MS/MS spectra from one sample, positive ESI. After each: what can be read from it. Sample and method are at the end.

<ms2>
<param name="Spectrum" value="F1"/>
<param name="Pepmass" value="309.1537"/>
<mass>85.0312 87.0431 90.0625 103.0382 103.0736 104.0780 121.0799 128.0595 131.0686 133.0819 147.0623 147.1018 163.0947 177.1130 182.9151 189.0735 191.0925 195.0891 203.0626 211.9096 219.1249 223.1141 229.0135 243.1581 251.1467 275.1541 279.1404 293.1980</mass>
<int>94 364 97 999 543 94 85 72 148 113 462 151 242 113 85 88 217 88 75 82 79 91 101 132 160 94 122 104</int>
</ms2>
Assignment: Ion formula probably C13H25O8+. A better scan would help confirm this. RT = 148 s

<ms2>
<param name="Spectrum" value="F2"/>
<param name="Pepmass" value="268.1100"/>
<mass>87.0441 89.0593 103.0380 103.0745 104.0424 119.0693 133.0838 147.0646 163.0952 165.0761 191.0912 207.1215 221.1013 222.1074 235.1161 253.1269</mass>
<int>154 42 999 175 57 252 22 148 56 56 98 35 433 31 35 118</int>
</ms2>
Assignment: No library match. No formula scored well. Fragments with one fitting formula: 87.0441 C4H7O2+. RT = 125 s

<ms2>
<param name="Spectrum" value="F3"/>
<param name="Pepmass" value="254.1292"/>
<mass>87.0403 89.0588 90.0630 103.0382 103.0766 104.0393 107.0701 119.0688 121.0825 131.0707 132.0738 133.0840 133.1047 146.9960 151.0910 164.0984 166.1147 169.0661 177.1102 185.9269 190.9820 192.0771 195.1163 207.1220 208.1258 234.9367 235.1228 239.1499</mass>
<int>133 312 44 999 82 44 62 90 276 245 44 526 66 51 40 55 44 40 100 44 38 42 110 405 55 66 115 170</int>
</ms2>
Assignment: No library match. No formula scored well. RT = 126 s

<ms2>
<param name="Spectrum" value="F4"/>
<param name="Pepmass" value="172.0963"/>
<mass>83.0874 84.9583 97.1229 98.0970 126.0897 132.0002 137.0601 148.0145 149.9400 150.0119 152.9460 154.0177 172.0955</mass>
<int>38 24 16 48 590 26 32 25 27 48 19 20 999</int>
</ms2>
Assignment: Composition C8H14NO3+; not identified further. A better scan would help confirm this. RT = 144 s

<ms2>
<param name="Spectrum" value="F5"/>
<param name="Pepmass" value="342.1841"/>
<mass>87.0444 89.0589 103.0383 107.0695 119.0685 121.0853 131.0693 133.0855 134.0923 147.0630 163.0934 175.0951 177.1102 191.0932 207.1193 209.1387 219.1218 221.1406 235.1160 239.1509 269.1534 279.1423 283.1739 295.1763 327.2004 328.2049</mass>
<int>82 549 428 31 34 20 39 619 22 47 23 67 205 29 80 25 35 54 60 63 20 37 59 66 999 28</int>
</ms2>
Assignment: Likely magnesium adduct ion: MgC18H28N3S+. RT = 147 s

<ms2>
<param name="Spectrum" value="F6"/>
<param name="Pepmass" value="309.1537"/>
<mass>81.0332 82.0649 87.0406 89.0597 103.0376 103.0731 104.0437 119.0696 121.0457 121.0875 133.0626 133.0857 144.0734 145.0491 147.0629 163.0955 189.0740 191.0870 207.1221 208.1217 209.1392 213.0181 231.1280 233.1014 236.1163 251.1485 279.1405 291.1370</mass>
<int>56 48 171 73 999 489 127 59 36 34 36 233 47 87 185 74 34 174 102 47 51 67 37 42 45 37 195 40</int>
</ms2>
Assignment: Ion formula probably C13H25O8+. A better scan would help confirm this. RT = 149 s

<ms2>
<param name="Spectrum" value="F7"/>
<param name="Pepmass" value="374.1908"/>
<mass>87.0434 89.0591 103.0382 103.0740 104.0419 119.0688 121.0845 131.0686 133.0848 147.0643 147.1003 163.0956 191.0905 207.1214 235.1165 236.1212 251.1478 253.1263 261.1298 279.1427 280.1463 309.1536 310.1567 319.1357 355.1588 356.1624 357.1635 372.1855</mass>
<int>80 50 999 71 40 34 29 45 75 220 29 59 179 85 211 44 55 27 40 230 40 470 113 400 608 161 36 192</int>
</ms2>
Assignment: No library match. No formula scored well. Fragments with one fitting formula: 103.0382 C4H7O3+, 89.0591 C4H9O2+, 87.0434 C4H7O2+. RT = 150 s

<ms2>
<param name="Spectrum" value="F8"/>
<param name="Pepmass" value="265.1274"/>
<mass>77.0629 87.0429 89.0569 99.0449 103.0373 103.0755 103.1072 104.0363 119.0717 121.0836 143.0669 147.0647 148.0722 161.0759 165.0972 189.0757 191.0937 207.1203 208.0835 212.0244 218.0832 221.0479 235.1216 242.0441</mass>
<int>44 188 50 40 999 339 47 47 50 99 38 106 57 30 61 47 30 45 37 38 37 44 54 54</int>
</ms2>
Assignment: Ion formula probably C11H21O7+. A better scan would help confirm this. Much of the strong signal is not assigned to this ion. RT = 140 s

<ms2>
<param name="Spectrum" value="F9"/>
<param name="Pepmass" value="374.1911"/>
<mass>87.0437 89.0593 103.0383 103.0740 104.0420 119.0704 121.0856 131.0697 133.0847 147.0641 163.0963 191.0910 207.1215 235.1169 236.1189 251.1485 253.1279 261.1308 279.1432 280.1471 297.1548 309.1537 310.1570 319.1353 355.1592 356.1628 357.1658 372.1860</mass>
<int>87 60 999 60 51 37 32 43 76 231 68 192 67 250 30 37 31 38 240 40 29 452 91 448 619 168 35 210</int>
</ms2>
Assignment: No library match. No formula scored well. Fragments with one fitting formula: 103.0383 C4H7O3+, 89.0593 C4H9O2+, 87.0437 C4H7O2+. RT = 149 s

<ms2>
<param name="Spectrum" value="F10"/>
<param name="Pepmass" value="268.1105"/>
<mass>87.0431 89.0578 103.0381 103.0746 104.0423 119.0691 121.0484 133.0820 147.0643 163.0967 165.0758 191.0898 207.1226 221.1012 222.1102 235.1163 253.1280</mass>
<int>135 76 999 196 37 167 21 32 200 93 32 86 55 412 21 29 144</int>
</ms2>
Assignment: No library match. No formula scored well. Fragments with one fitting formula: 87.0431 C4H7O2+. RT = 124 s

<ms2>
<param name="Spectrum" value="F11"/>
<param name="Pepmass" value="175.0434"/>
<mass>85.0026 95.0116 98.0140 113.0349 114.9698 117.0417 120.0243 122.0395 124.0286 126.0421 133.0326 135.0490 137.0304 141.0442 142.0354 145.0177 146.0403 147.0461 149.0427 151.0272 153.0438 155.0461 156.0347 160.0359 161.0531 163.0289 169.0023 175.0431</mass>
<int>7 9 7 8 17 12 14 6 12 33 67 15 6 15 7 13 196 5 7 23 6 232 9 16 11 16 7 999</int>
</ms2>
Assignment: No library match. No formula scored well. Precursor loses C2H2O to 133.0326. RT = 139 s

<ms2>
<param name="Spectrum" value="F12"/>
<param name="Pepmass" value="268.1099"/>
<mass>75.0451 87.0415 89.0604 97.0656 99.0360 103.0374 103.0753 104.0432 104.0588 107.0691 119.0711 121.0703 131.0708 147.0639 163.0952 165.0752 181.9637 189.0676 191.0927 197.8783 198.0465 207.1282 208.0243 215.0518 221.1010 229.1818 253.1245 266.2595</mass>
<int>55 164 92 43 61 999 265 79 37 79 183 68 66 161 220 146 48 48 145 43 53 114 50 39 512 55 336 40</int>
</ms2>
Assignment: Ion formula probably C12H15FN3O3+. A better scan would help confirm this. RT = 122 s.
Candidates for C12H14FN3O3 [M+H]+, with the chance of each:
29% CC(=O)NCC1CN(c2ccc(N)c(F)c2)C(=O)O1
71% something else
Assigned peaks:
97.0656 = C6H9O+ (C6H6FN3O2 lost)
99.0360 = C4H4FN2+ (C8H11NO3 lost)
103.0753 = C5H11O2+ (C7H4FN3O lost)
107.0691 = C4H11O3+ (C8H4FN3 lost)
131.0708 = C6H11O3+ (C6H4FN3 lost)
189.0676 = C7H10FN2O3+ (C5H5N lost)
191.0927 = C11H13NO2+•
198.0465 = C11H5FN3+ (CH10O3 lost)

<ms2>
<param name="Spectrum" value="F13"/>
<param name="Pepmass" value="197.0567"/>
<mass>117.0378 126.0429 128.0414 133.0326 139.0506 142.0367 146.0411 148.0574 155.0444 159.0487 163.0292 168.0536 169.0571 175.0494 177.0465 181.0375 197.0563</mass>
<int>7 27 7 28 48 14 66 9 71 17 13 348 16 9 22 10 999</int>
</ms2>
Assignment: Ion formula probably C11H10NaO2+. This ion alone may not settle the call. RT = 149 s.
Assigned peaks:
168.0536 = C10H9NaO+•
197.0563 = C11H10NaO2+ (precursor)

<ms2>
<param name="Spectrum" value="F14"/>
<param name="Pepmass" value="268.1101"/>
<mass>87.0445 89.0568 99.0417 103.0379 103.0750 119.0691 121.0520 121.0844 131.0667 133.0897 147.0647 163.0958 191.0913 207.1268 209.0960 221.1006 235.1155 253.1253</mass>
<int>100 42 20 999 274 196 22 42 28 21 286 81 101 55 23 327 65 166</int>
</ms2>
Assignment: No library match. No formula scored well. Fragments with one fitting formula: 87.0445 C4H7O2+. RT = 123 s

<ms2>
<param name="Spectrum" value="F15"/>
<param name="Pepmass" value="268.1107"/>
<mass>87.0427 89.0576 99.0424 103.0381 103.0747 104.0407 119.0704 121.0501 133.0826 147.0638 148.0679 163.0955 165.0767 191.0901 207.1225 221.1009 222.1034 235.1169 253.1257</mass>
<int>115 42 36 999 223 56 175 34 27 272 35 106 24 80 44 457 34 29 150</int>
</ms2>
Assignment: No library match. No formula scored well. RT = 126 s

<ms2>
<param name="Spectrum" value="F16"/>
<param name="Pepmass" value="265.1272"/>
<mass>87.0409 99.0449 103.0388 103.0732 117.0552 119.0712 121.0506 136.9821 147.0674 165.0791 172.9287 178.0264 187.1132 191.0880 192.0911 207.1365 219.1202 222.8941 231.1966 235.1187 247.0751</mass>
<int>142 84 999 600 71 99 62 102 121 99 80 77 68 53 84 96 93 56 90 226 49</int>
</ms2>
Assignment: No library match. No formula scored well. Precursor loses C6H10O5 to 103.0732. Fragments with one fitting formula: 117.0552 C5H9O3+, 103.0388 C4H7O3+. RT = 141 s

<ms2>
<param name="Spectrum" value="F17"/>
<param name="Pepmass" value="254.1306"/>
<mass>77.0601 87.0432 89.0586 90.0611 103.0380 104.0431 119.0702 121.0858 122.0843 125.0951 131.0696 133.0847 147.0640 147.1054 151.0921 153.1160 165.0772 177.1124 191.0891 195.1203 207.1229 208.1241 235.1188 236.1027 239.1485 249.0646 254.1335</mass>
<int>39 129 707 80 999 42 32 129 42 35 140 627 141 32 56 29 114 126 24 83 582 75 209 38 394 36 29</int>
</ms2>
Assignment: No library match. No formula scored well. RT = 124 s

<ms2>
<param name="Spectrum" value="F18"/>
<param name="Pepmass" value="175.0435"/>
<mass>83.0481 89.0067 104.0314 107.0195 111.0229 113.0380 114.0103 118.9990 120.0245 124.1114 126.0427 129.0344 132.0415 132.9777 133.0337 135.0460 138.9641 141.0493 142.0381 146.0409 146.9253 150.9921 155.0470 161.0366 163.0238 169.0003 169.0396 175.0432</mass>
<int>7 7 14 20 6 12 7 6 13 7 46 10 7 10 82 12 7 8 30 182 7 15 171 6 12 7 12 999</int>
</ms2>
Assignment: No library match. No formula scored well. Precursor loses C2H2O to 133.0337. Fragments with one fitting formula: 113.0380 C9H5+. RT = 141 s

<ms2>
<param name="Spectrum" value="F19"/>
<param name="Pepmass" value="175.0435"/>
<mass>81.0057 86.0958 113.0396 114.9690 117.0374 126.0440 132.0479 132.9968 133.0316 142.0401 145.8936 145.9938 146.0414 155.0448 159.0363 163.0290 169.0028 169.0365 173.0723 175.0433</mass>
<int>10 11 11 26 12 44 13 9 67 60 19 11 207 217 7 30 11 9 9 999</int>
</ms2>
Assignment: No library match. No formula scored well. Precursor loses C2H2O to 133.0316. RT = 139 s

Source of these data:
Organism: Homo sapiens
Mass spectrometer: maXis
Study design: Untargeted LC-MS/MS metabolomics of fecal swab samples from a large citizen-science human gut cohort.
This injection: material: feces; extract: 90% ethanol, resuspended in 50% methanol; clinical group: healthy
Study: AmericanGut3K dataset
